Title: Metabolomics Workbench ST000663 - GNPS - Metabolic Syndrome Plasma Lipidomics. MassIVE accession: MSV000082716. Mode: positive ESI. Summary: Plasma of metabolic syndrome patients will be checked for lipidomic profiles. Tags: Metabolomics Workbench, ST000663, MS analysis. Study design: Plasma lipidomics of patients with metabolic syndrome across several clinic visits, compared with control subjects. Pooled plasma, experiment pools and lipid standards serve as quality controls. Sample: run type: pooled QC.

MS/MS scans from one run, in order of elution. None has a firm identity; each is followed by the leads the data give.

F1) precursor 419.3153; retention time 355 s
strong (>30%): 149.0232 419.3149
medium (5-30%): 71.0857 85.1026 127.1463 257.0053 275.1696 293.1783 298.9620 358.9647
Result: Ion C26H43O4+, likely [M+H]+ of C26H42O4; structure open.

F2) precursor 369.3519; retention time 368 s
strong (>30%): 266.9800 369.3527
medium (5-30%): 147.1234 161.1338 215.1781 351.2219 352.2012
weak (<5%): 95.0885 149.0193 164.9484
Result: Ion formula C27H45+; adduct and structure open. This scan alone may not settle the call.

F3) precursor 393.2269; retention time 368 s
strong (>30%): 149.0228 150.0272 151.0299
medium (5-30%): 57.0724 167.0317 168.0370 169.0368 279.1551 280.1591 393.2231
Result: Ion formula probably C22H33O6+. This spectrum alone may not be enough to confirm it.

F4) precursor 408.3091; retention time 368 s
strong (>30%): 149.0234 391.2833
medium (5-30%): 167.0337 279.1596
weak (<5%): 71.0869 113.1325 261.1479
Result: Ion C24H42NO4+, likely [M+NH4]+ of C24H38O4; structure open. Class: Benzene and substituted derivatives.
Peak formulas, by exact mass: 149.0234 C8H5O3+ | 167.0337 C8H7O4+ | 279.1596 C16H23O4+ | 391.2833 C24H39O4+ loss of NH3
Chance of each structure for C24H38O4 [M+NH4]+: Bis(2-ethylhexyl) terephthalate, CCCCC(CC)COC(=O)c1ccc(C(=O)OCC(CC)CCCC)cc1 (0.30) | bis(2-ethylhexyl) benzene-1,3-dicarboxylate, CCCCC(CC)COC(=O)c1cccc(C(=O)OCC(CC)CCCC)c1 (0.09) | dioctyl benzene-1,4-dicarboxylate, CCCCCCCCOC(=O)c1ccc(C(=O)OCCCCCCCC)cc1 (0.06) | bis(6-methylheptyl) benzene-1,3-dicarboxylate, CC(C)CCCCCOC(=O)c1cccc(C(=O)OCCCCCC(C)C)c1 (0.04) | dioctyl benzene-1,3-dicarboxylate, CCCCCCCCOC(=O)c1cccc(C(=O)OCCCCCCCC)c1 (0.04) | something else (0.47)

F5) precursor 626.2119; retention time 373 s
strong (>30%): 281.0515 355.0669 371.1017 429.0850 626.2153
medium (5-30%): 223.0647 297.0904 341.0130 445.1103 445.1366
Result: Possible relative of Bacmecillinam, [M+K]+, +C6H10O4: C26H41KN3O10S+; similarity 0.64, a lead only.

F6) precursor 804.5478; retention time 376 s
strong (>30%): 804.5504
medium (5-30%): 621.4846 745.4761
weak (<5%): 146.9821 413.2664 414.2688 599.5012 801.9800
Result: Ion C44H80NNaO8P+, likely [M+Na]+ of C44H80NO8P; structure open. Class: Glycerophospholipids.
Peak formulas, by exact mass: 146.9821 C2H5NaO4P+ | 745.4761 C41H71NaO8P+ loss of C3H9N | 804.5504 C44H80NNaO8P+ (precursor)

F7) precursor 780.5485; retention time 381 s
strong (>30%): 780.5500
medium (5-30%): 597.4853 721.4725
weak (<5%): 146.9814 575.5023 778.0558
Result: Ion C42H80NNaO8P+, likely [M+Na]+ of C42H80NO8P; structure open. This scan alone may not settle the call.
Peak formulas, by exact mass: 146.9814 C2H5NaO4P+ | 721.4725 C39H71NaO8P+ loss of C3H9N | 780.5500 C42H80NNaO8P+ (precursor)

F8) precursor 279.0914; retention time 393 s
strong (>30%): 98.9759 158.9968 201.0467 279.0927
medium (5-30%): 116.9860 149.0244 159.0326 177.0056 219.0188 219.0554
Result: Ion formula C18H16OP+; adduct and structure open. Some main peaks are unassigned, so the spectrum may be mixed.

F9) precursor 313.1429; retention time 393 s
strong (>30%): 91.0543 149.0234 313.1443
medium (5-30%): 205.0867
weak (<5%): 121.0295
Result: [M+H]+ of C19H20O4; probably Benzyl butyl phthalate, CCCCOC(=O)c1ccccc1C(=O)OCc1ccccc1 or a near isomer. Class: Benzene and substituted derivatives.
Peak formulas, by exact mass: 91.0543 C7H7+ | 149.0234 C8H5O3+ | 205.0867 C12H13O3+ | 313.1443 C19H21O4+ (precursor)
Chance of each structure for C19H20O4 [M+H]+: Benzyl butyl phthalate, CCCCOC(=O)c1ccccc1C(=O)OCc1ccccc1 (0.45) | something else (0.55)

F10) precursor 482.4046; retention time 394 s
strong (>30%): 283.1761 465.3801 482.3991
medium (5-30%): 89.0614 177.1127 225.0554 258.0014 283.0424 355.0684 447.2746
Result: Precursor loses NH3 to 465.3801.

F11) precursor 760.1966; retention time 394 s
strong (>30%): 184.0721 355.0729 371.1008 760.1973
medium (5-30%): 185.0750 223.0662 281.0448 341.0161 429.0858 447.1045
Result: Reads as siloxane background ion. This scan alone may not settle the call.

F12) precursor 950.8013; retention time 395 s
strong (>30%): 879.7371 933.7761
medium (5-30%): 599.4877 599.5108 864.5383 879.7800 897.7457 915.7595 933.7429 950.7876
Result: Ion formula probably C57H108NO9+.
Peak formulas, by exact mass: 599.4877 C35H67O7+ | 879.7371 C57H99O6+ loss of H9NO3 | 915.7595 C57H103O8+ loss of H2O + NH3 | 933.7761 C57H105O9+ loss of NH3

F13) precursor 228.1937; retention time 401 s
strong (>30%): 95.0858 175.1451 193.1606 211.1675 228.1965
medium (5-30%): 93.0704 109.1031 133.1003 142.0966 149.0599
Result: Ion formula probably C13H26NO2+.

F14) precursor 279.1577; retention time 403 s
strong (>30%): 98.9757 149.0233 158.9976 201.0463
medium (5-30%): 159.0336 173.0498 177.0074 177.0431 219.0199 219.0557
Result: Probably not a sample metabolite as such: calcium adduct ion, CaC10H27N2O4+.

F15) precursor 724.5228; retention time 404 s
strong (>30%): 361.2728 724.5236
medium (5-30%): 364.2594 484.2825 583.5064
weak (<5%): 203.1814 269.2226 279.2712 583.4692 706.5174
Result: A weak lead: PE O-36:5, C41H74NO7P, [M+H]+.
Peak formulas, by exact mass: 361.2728 C23H37O3+ | 364.2594 C18H39NO4P+ | 484.2825 C25H43NO6P+ | 583.5064 C39H67O3+ | 706.5174 C41H73NO6P+ loss of H2O | 724.5236 C41H75NO7P+ (precursor)

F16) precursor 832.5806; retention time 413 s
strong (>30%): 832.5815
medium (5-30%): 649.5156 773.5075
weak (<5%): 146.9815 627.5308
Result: Ion C46H84NNaO8P+, likely [M+Na]+ of C46H84NO8P; structure open.
Peak formulas, by exact mass: 773.5075 C43H75NaO8P+ loss of C3H9N | 832.5815 C46H84NNaO8P+ (precursor)

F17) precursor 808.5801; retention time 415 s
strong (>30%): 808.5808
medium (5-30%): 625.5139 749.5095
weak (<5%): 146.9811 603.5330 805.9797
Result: Ion formula probably C44H84NNaO8P+.
Peak formulas, by exact mass: 146.9811 C2H5NaO4P+ | 749.5095 C41H75NaO8P+ loss of C3H9N | 808.5808 C44H84NNaO8P+ (precursor)

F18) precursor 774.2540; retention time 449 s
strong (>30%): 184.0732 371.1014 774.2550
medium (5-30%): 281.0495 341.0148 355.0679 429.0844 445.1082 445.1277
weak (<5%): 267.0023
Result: Reads as siloxane background ion. This scan alone may not settle the call.

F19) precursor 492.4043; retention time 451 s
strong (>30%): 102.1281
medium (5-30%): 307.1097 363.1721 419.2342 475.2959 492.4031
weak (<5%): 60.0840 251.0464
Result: Low-mass fragments fit 102.1281 C6H16N+. Candidate ion formulas, none certain: C30H54NO4+ (34% of fragment height).

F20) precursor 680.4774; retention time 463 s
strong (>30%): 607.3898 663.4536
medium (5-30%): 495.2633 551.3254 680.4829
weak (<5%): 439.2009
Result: [M+NH4]+ of C42H63O4P; probably Tris(2,4-di-tert-butylphenyl)phosphate, CC(C)(C)c1ccc(OP(=O)(Oc2ccc(C(C)(C)C)cc2C(C)(C)C)Oc2ccc(C(C)(C)C)cc2C(C)(C)C)c(C(C)(C)C)c1 or a near isomer. Class: Organic phosphoric acids and derivatives.
Peak formulas, by exact mass: 439.2009 C26H32O4P+ | 495.2633 C30H40O4P+ | 551.3254 C34H48O4P+ | 607.3898 C38H56O4P+ loss of C4H11N | 663.4536 C42H64O4P+ loss of NH3 | 680.4829 C42H67NO4P+ (precursor)
Chance of each structure for C42H63O4P [M+NH4]+: Tris(2,4-di-tert-butylphenyl)phosphate, CC(C)(C)c1ccc(OP(=O)(Oc2ccc(C(C)(C)C)cc2C(C)(C)C)Oc2ccc(C(C)(C)C)cc2C(C)(C)C)c(C(C)(C)C)c1 (0.39) | tris(3,5-ditert-butylphenyl) phosphate, CC(C)(C)c1cc(OP(=O)(Oc2cc(C(C)(C)C)cc(C(C)(C)C)c2)Oc2cc(C(C)(C)C)cc(C(C)(C)C)c2)cc(C(C)(C)C)c1 (0.04) | something else (0.57)

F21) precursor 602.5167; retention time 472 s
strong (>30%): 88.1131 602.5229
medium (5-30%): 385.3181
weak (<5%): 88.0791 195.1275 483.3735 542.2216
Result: Ion formula probably C35H70NO6+. The selected precursor is its M+2 isotope peak.

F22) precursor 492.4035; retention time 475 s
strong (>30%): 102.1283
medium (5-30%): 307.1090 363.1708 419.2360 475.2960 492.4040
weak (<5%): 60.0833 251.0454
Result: Low-mass fragments fit 102.1283 C6H16N+. Candidate ion formulas, none certain: C30H54NO4+ (35% of fragment height).

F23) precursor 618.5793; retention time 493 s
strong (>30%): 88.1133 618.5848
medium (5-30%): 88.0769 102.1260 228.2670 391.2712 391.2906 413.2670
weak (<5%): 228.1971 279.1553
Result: Ion formula C38H77NNaO3+; adduct and structure open. Another ion of the same compound would help confirm this.

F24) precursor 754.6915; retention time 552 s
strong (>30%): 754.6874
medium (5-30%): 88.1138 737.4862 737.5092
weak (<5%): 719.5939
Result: Ion formula C46H92NO6+; adduct and structure open. This scan alone may not settle the call.

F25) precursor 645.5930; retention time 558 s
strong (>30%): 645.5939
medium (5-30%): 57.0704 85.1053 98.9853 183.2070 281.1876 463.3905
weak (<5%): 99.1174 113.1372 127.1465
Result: Ion C39H82O4P+, likely [M+H]+ of C39H81O4P; structure open. This scan alone may not settle the call.
Peak formulas, by exact mass: 57.0704 C4H9+ | 99.1174 C7H15+ | 463.3905 C26H56O4P+ | 645.5939 C39H82O4P+ (precursor)
Chance of each structure for C39H81O4P [M+H]+: tritridecyl phosphate, CCCCCCCCCCCCCOP(=O)(OCCCCCCCCCCCCC)OCCCCCCCCCCCCC (0.11) | tris(11-methyldodecyl) phosphate, CC(C)CCCCCCCCCCOP(=O)(OCCCCCCCCCCC(C)C)OCCCCCCCCCCC(C)C (0.10) | tris(10,10-dimethylundecyl) phosphate, CC(C)(C)CCCCCCCCCOP(=O)(OCCCCCCCCCC(C)(C)C)OCCCCCCCCCC(C)(C)C (0.10) | tris(2,3,3-trimethyldecan-2-yl) phosphate, CCCCCCCC(C)(C)C(C)(C)OP(=O)(OC(C)(C)C(C)(C)CCCCCCC)OC(C)(C)C(C)(C)CCCCCCC (0.03) | something else (0.66)

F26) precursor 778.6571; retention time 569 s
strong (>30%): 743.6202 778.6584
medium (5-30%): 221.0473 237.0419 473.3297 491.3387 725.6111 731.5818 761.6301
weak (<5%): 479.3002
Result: Precursor loses NH3 to 761.6301, H2O + NH3 to 743.6202.

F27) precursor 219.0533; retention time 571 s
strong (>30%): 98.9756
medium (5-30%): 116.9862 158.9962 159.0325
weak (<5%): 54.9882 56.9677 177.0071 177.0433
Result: Reads as metal adduct ion.

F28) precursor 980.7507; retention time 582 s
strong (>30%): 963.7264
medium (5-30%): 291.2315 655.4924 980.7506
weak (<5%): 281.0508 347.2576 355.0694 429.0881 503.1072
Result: Ion formula probably C58H103NNaO9+. Another ion of the same compound would help confirm this.
Peak formulas, by exact mass: 291.2315 C19H31O2+ | 963.7264 C58H100NaO9+ loss of NH3 | 980.7506 C58H103NNaO9+ (precursor)

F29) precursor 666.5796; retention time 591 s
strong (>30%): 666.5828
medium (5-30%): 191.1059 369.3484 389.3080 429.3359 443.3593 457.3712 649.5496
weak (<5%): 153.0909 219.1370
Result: Ion C44H76NO3+, likely [M+NH4]+ of C44H72O3; structure open.
Peak formulas, by exact mass: 153.0909 C9H13O2+ | 191.1059 C12H15O2+ | 219.1370 C14H19O2+ | 369.3484 C27H45+ | 429.3359 C28H45O3+ | 649.5496 C44H73O3+ loss of NH3 | 666.5828 C44H76NO3+ (precursor)
Chance of each structure for C44H72O3 [M+NH4]+: CCCCCCCCCCCCCCCC(=O)Oc1cc2c(c(C)c1C)OC(C)(CCC=C(C)CCC=C(C)CCC=C(C)C)CC2 (in silico) (0.18) | something else (0.82)

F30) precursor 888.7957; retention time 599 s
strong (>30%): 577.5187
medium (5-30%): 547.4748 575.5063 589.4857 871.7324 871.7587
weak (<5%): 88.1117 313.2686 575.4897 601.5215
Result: Ion C56H106NO6+, likely [M+NH4]+ of C56H102O6; structure open.
Peak formulas, by exact mass: 547.4748 C35H63O4+ | 575.5063 C37H67O4+ | 577.5187 C37H69O4+ | 589.4857 C37H65O5+

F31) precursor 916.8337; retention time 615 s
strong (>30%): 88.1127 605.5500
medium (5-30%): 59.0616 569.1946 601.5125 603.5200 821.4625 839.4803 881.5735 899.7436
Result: Ion formula probably C58H110NO6+.
Peak formulas, by exact mass: 603.5200 C38H69NO4+• | 605.5500 C39H73O4+

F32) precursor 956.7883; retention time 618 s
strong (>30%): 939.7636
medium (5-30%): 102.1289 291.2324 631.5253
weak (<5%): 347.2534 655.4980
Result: Ion C59H106NO8+, likely [M+NH4]+ of C59H102O8; structure open.
Peak formulas, by exact mass: 291.2324 C19H31O2+ | 631.5253 C40H71O5+ | 939.7636 C59H103O8+ loss of NH3

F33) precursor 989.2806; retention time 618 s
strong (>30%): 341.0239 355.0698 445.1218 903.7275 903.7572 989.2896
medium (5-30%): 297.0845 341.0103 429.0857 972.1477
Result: Reads as siloxane background ion. This scan alone may not settle the call.

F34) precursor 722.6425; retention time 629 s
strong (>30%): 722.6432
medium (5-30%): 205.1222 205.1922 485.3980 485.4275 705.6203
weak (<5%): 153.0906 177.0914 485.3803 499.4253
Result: Ion formula probably C48H84NO3+. This scan alone may not settle the call.
Peak formulas, by exact mass: 153.0906 C9H13O2+ | 177.0914 C11H13O2+ | 205.1222 C13H17O2+ | 485.3980 C32H53O3+ | 705.6203 C48H81O3+ loss of NH3 | 722.6432 C48H84NO3+ (precursor)
Chance of each structure for C48H80O3 [M+NH4]+: CCCCCCCCCCCCCCCCCCCC(=O)Oc1cc2c(c(C)c1C)OC(C)(CCC=C(C)CCC=C(C)CCC=C(C)C)CC2 (in silico) (0.11) | something else (0.89)
